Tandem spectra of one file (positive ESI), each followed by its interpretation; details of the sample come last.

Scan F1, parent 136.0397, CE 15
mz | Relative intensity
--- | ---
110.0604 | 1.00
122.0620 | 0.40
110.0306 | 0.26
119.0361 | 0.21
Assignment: Composition C7H6NO2+; not identified further. This ion alone may not settle the call. Some main peaks are unassigned, so the spectrum may be mixed. Observed at 88 s.

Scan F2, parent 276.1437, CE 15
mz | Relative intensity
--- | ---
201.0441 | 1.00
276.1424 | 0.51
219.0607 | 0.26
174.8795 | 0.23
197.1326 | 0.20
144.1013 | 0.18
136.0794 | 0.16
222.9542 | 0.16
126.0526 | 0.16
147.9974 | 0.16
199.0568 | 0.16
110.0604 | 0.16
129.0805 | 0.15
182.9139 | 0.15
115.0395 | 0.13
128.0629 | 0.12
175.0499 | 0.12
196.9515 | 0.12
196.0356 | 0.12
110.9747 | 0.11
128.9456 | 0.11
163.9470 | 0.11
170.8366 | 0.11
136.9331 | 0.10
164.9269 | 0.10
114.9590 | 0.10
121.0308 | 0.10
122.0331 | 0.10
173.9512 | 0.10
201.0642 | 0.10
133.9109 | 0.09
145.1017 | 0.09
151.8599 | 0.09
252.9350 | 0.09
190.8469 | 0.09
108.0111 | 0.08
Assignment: Precursor loses C5H8O4 to 144.1013. Low-mass fragments fit 145.1017 C11H13+, 115.0395 C5H7O3+. No formula scored well. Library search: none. Observed at 89 s.

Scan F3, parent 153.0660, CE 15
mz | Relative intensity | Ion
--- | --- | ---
110.0613 | 1.00 | C6H8NO+ loss of HNCO
153.0669 | 0.77 | C7H9N2O2+ (precursor)
108.0434 | 0.42 | C6H6NO+ loss of CH3NO
108.0475 | 0.24 | 
136.0126 | 0.09 | 
130.0656 | 0.08 | 
109.0758 | 0.07 | C6H9N2+ loss of CO2
134.0968 | 0.06 | 
120.0683 | 0.06 | 
135.0275 | 0.06 | 
110.0375 | 0.05 | 
122.0255 | 0.05 | 
134.8420 | 0.04 | 
111.1406 | 0.04 | 
107.0600 | 0.04 | C6H7N2+ loss of CH2O2
136.0380 | 0.04 | 
130.8778 | 0.04 | 
136.9934 | 0.04 | 
139.0379 | 0.04 | 
Assignment: [M+H]+ of C7H8N2O2; a weak lead is N1-Methyl-2-pyridone-5-carboxamide, Cn1cc(C(N)=O)ccc1=O or something close to it. This scan alone may not settle the call. Observed at 91 s.
Possible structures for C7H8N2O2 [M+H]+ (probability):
- N1-Methyl-2-pyridone-5-carboxamide, Cn1cc(C(N)=O)ccc1=O 0.43
- not listed 0.57

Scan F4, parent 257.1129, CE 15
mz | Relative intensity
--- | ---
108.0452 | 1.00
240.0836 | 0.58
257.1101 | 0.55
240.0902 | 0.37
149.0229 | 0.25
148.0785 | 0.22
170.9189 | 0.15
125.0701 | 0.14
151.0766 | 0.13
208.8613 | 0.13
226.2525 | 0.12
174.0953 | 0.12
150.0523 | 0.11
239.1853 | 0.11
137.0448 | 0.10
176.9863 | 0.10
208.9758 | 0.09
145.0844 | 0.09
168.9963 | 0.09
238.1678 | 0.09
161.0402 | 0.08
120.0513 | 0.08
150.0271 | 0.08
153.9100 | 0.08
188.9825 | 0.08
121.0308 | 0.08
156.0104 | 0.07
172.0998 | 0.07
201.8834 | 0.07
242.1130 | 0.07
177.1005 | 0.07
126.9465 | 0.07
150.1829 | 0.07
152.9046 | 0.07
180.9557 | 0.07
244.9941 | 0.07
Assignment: Best ion formula, uncertain: C11H17N2O5+. Observed at 93 s.

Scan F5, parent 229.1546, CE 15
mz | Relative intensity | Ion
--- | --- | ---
229.1548 | 1.00 | C11H21N2O3+ (precursor)
142.0862 | 0.86 | C7H12NO2+ loss of C4H9NO
114.0915 | 0.08 | C6H12NO+
114.0547 | 0.06 | C5H8NO2+
124.0771 | 0.02 | 
143.0923 | 0.02 | 
217.2378 | 0.02 | 
Assignment: Tentatively Tmap, CC(C(=O)N1CCCC1C(=O)[O-])[N+](C)(C)C (C11H20N2O3, [M+H]+). This scan alone may not settle the call. Observed at 94 s.
Possible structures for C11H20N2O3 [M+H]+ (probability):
- Tmap, CC(C(=O)N1CCCC1C(=O)[O-])[N+](C)(C)C 0.67
- not listed 0.33

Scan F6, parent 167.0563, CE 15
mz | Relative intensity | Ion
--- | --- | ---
124.0516 | 1.00 | C5H6N3O+ loss of HNCO
167.0568 | 0.26 | C6H7N4O2+ (precursor)
150.0297 | 0.19 | C6H4N3O2+ loss of NH3
110.0351 | 0.08 | C4H4N3O+ loss of C2H3NO
103.0539 | 0.08 | 
125.0550 | 0.07 | 
121.0830 | 0.06 | 
120.0781 | 0.06 | 
150.1703 | 0.04 | 
136.0425 | 0.03 | 
120.0826 | 0.03 | 
122.0230 | 0.03 | 
122.0864 | 0.03 | 
150.0893 | 0.03 | 
110.8968 | 0.02 | 
103.0582 | 0.02 | 
122.0331 | 0.02 | 
Assignment: C6H7N4O2+; most likely C6H6N4O2 as [M+H]+. No structure assigned. This scan alone may not settle the call. Observed at 96 s.

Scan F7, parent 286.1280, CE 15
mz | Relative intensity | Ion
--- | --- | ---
125.0235 | 1.00 | C6H5O3+
209.0445 | 0.39 | C10H9O5+ loss of C3H11NO
210.0517 | 0.18 | 
126.0258 | 0.15 | 
144.1053 | 0.12 | 
286.1293 | 0.08 | C13H20NO6+ (precursor)
229.1086 | 0.06 | C11H17O5+ loss of C2H3NO
241.0620 | 0.05 | 
220.9992 | 0.04 | 
132.0811 | 0.04 | 
269.7694 | 0.04 | 
101.0603 | 0.03 | 
218.9616 | 0.03 | 
211.1108 | 0.03 | 
186.0875 | 0.03 | 
158.0129 | 0.03 | 
161.9958 | 0.03 | 
244.9202 | 0.03 | 
136.0176 | 0.03 | 
165.9960 | 0.03 | 
261.8357 | 0.03 | 
112.0500 | 0.03 | 
136.9330 | 0.03 | 
136.0120 | 0.03 | 
126.9457 | 0.03 | 
204.0880 | 0.03 | 
160.1955 | 0.03 | 
127.0278 | 0.02 | 
180.9611 | 0.02 | 
244.0999 | 0.02 | 
262.1563 | 0.02 | 
210.0444 | 0.02 | 
245.1289 | 0.02 | 
188.0452 | 0.02 | 
107.0863 | 0.02 | 
170.0600 | 0.02 | 
Assignment: Best ion formula, uncertain: C13H20NO6+. Observed at 100 s.

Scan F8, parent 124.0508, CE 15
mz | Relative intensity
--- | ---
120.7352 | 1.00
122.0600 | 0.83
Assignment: Best ion formula, uncertain: C5H6N3O+. Possibly formed in the source. Some main peaks are unassigned, so the spectrum may be mixed. Observed at 100 s.

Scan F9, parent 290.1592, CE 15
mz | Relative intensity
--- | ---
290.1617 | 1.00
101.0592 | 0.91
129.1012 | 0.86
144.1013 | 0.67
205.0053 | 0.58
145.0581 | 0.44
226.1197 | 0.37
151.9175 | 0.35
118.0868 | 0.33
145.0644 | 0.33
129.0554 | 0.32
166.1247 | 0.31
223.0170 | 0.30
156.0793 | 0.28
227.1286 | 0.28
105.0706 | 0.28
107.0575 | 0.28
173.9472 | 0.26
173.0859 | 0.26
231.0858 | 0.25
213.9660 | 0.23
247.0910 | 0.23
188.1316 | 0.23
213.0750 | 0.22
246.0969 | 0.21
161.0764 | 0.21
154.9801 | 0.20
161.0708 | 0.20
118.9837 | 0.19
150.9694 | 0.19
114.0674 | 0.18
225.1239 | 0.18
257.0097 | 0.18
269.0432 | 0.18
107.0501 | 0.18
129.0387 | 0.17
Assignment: Best ion formula, uncertain: C13H24NO6+. This scan alone may not settle the call. Observed at 104 s.

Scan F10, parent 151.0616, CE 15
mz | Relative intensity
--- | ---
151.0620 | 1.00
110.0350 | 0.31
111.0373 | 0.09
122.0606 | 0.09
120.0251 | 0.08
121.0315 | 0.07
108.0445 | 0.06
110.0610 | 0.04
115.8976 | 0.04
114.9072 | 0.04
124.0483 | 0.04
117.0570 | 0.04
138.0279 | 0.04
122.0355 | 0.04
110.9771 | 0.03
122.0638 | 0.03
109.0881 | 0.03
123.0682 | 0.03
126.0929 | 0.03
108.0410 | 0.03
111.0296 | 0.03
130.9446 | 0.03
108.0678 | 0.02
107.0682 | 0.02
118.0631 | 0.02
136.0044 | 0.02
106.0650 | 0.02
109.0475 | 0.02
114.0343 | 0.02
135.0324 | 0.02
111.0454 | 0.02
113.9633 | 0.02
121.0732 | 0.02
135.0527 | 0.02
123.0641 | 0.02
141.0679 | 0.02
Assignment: Best ion formula, uncertain: C6H7N4O+. Observed at 107 s.

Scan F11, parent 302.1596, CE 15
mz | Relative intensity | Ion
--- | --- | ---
127.0392 | 1.00 | C6H7O3+
113.0611 | 0.12 | C6H9O2+
144.1034 | 0.11 | C7H14NO2+
302.1555 | 0.10 | 
197.0806 | 0.06 | C10H13O4+
141.0554 | 0.06 | C7H9O3+
225.0772 | 0.04 | C11H13O5+ loss of C3H11NO
123.0457 | 0.04 | 
213.0163 | 0.04 | 
128.0422 | 0.03 | 
113.0568 | 0.03 | 
146.1120 | 0.02 | 
100.0761 | 0.02 | 
161.0594 | 0.02 | 
126.9151 | 0.02 | 
114.0643 | 0.02 | 
Assignment: Best ion formula, uncertain: C14H24NO6+. This scan alone may not settle the call. Observed at 109 s.

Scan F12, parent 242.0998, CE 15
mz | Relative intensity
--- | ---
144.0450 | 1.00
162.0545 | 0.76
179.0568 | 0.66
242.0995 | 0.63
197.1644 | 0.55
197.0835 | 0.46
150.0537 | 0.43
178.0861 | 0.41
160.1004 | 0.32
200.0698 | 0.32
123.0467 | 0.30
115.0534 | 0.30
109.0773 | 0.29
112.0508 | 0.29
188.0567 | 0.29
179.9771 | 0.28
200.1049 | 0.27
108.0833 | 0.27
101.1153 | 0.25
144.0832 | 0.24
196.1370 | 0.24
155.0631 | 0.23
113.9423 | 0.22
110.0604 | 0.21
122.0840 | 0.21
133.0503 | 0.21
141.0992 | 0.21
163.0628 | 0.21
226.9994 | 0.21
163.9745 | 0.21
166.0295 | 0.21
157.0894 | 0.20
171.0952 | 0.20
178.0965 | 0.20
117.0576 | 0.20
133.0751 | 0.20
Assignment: Composition C9H17NNaO5+; not identified further. This ion alone may not settle the call. Some main peaks are unassigned, so the spectrum may be mixed. Observed at 112 s.

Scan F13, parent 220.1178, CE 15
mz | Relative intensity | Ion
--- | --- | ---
130.0654 | 1.00 | C9H8N+ loss of H10O5
132.0444 | 0.60 | C8H6NO+ loss of CH12O4
158.0605 | 0.43 | 
157.0748 | 0.19 | 
120.0825 | 0.14 | 
123.0443 | 0.12 | C7H7O2+ loss of C2H11NO3
104.0509 | 0.12 | C7H6N+
203.0807 | 0.11 | 
146.0614 | 0.10 | 
103.0524 | 0.10 | 
124.0789 | 0.09 | 
142.0866 | 0.08 | C7H12NO2+ loss of C2H6O3
131.0668 | 0.08 | 
176.0689 | 0.07 | 
117.0580 | 0.07 | 
147.0675 | 0.07 | 
206.1217 | 0.06 | 
204.1011 | 0.06 | 
119.0517 | 0.06 | 
175.0849 | 0.05 | 
132.0786 | 0.05 | 
178.0858 | 0.05 | 
143.0764 | 0.05 | 
125.8817 | 0.04 | 
131.0502 | 0.04 | C9H7O+ loss of H11NO4
184.0964 | 0.04 | C9H14NO3+ loss of 2 H2O
202.1081 | 0.04 | C9H16NO4+ loss of H2O
124.0745 | 0.04 | C7H10NO+ loss of C2H8O4
140.0497 | 0.04 | 
159.0634 | 0.04 | 
133.0751 | 0.04 | 
165.0675 | 0.04 | 
174.0549 | 0.04 | 
177.0862 | 0.04 | 
108.0482 | 0.04 | 
148.0725 | 0.04 | 
Assignment: [M+H]+ of C9H17NO5, probably pantothenic acid, CC(C)(CO)C(O)C(=O)NCCC(=O)O. Observed at 113 s.
Possible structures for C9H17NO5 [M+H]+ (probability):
- pantothenic acid, CC(C)(CO)C(O)C(=O)NCCC(=O)O 0.77
- 3-[(2,4-dihydroxy-4-methylpentanoyl)amino]propanoic acid, CC(C)(O)CC(O)C(=O)NCCC(=O)O 0.03
- not listed 0.20

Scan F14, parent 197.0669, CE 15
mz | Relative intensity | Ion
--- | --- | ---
140.0463 | 1.00 | C5H6N3O2+ loss of C2H3NO
197.0672 | 0.30 | C7H9N4O3+ (precursor)
182.0437 | 0.18 | 
141.0490 | 0.06 | 
112.0504 | 0.05 | C4H6N3O+ loss of C3H3NO2
121.0287 | 0.03 | 
Assignment: Tentatively 1,7-dimethyluric acid, Cn1c(=O)[nH]c2[nH]c(=O)n(C)c2c1=O (C7H8N4O3, [M+H]+). Observed at 116 s.
Possible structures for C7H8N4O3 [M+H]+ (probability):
- 1,7-dimethyluric acid, Cn1c(=O)[nH]c2[nH]c(=O)n(C)c2c1=O 0.59
- 6,8-dihydroxy-3,7-dimethylpurin-2-one, Cn1c(=O)[nH]c(=O)c2c1[nH]c(=O)n2C 0.03
- not listed 0.38

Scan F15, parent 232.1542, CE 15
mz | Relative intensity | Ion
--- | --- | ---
144.1022 | 1.00 | C7H14NO2+ loss of C4H8O2
232.1547 | 0.82 | C11H22NO4+ (precursor)
173.0825 | 0.46 | C8H13O4+ loss of C3H9N
204.1005 | 0.17 | 
190.0862 | 0.15 | 
200.0704 | 0.14 | 
145.0773 | 0.14 | 
176.0720 | 0.14 | 
115.0534 | 0.11 | C9H7+
175.0755 | 0.11 | 
187.8944 | 0.11 | 
145.1075 | 0.10 | 
214.0863 | 0.10 | 
188.0752 | 0.10 | 
120.0819 | 0.10 | C8H10N+
142.0678 | 0.10 | 
198.0936 | 0.09 | 
143.0771 | 0.09 | 
188.1055 | 0.09 | 
216.0977 | 0.09 | 
206.1296 | 0.09 | 
132.0828 | 0.09 | 
176.0521 | 0.08 | 
147.0616 | 0.08 | 
150.0579 | 0.08 | 
168.0450 | 0.08 | 
149.0578 | 0.08 | 
190.0542 | 0.08 | 
133.0522 | 0.08 | 
146.0603 | 0.07 | 
160.0528 | 0.07 | 
172.1116 | 0.07 | 
137.0808 | 0.07 | C5H13O4+ loss of C6H9N
117.0562 | 0.07 | 
186.0170 | 0.07 | 
108.9993 | 0.06 | 
Assignment: Best ion formula, uncertain: C11H22NO4+. Observed at 116 s.

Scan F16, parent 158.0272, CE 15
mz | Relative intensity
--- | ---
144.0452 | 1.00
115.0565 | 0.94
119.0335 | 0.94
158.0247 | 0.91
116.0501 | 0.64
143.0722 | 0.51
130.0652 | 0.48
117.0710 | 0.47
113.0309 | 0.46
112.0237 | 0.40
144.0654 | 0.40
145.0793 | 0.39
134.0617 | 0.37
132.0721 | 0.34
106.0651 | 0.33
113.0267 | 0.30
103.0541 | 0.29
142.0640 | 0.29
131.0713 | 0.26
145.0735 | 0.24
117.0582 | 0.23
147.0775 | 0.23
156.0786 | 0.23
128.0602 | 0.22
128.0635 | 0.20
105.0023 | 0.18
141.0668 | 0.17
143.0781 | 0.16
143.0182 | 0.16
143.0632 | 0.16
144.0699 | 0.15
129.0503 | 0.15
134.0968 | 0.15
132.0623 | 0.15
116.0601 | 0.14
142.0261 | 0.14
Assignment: No formula scored well. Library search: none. Observed at 117 s.

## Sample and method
Acquired on: Waters SYNAPT G2-S
